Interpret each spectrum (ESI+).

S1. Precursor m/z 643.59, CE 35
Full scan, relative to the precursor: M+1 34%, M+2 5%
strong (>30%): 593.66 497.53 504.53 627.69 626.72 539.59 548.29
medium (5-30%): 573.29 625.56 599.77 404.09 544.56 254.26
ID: Reads as inorganic or metal-containing ion. RT = 6205 s

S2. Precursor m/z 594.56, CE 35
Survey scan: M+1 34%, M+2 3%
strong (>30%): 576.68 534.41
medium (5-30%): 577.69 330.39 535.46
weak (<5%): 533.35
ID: Reads as inorganic or metal-containing ion. A better scan would help confirm this. RT = 6290 s

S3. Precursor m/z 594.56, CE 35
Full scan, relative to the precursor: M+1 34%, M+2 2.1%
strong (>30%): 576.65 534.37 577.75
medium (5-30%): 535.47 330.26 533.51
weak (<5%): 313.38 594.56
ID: Reads as inorganic or metal-containing ion. A better scan would help confirm this. RT = 6291 s

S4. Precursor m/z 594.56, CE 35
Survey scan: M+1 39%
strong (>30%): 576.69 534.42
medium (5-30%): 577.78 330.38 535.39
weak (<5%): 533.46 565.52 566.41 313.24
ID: Reads as inorganic or metal-containing ion. A better scan would help confirm this. RT = 6293 s

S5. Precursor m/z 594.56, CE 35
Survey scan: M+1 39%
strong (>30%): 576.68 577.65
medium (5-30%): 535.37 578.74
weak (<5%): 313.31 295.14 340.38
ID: Reads as inorganic or metal-containing ion. A better scan would help confirm this. RT = 6293 s

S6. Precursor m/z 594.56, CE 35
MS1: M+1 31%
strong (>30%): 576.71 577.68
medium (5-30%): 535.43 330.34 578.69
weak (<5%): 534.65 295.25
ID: Reads as inorganic or metal-containing ion. A better scan would help confirm this. RT = 6294 s

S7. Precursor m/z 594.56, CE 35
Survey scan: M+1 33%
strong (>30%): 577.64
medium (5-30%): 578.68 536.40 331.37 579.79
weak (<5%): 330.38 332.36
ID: Reads as inorganic or metal-containing ion. A better scan would help confirm this. RT = 6299 s

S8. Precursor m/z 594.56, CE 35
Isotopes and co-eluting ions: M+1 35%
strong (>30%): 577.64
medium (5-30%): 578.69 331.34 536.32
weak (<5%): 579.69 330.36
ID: Reads as inorganic or metal-containing ion. A better scan would help confirm this. RT = 6301 s

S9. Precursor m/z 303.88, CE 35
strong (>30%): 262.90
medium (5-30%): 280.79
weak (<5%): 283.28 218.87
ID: Reads as inorganic or metal-containing ion. The spectrum may be mixed. RT = 6313 s

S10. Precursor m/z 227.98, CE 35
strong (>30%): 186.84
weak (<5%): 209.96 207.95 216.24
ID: Reads as inorganic or metal-containing ion. RT = 6313 s

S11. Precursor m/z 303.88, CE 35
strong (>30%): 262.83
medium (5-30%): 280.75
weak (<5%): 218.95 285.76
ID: Reads as inorganic or metal-containing ion. RT = 6318 s

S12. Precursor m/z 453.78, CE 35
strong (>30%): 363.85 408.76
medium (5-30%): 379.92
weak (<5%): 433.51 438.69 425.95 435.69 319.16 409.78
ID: Reads as inorganic or metal-containing ion. RT = 6323 s

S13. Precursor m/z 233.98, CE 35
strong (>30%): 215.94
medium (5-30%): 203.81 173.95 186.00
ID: Reads as inorganic or metal-containing ion. RT = 6324 s

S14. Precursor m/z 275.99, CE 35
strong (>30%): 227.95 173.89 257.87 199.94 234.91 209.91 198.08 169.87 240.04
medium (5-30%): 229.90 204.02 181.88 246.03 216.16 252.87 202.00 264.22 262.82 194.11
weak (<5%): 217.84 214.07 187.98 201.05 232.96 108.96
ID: Reads as inorganic or metal-containing ion. RT = 6326 s

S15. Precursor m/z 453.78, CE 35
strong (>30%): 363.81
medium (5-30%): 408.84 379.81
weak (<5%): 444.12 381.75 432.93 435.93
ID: Reads as inorganic or metal-containing ion. RT = 6326 s

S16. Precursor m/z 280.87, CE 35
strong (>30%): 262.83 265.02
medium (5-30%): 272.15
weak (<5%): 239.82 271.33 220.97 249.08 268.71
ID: Reads as inorganic or metal-containing ion. The spectrum may be mixed. RT = 6329 s

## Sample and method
Listed for the study as a whole: food metagenome, blank sample
Mass spectrometer: LTQ-FT (Thermo Fisher Scientific)
This injection: organism: food metagenome; food: Pork sausage Vienna
Data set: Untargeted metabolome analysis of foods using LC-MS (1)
